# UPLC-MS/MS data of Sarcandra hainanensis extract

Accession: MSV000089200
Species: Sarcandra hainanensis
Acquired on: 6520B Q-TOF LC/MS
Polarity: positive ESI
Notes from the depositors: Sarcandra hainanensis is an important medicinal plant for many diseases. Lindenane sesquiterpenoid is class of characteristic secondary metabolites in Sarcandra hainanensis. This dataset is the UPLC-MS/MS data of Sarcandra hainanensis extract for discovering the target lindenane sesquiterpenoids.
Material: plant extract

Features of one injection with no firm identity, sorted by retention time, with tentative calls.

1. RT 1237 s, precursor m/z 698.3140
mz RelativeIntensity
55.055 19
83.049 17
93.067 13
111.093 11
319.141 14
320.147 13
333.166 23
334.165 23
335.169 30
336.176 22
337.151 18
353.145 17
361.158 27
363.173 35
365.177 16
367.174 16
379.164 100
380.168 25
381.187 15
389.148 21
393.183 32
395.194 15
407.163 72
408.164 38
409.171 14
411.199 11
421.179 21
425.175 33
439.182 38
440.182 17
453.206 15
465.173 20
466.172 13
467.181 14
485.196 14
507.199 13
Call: Main product ions: 407.163 C28H23O3+, 393.183 C28H25O2+, 379.164 C22H23N2O4+. Best ion formula, uncertain: C38H44N5O8+.

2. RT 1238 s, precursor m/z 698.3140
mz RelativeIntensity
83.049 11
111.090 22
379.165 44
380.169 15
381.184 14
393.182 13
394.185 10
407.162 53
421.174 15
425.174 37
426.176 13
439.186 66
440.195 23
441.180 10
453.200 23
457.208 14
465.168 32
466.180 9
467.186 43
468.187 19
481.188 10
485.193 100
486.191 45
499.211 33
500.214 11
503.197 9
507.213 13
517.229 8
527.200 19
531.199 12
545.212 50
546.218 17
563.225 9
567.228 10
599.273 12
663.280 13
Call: Precursor loses H2O + NH3 to 663.280. Low-mass fragments fit 83.049 C5H7O+.

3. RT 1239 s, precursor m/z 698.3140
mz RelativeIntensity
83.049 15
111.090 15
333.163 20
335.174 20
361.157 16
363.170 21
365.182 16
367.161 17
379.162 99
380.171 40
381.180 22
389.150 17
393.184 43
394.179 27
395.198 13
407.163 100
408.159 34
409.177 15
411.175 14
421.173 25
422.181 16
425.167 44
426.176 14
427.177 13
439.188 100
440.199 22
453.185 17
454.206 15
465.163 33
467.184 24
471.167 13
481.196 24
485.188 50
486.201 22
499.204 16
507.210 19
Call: Peaks explained: 485.188 C25H29N2O8+, 439.188 C29H27O4+, 407.163 C28H23O3+. Best ion formula, uncertain: C38H44N5O8+.
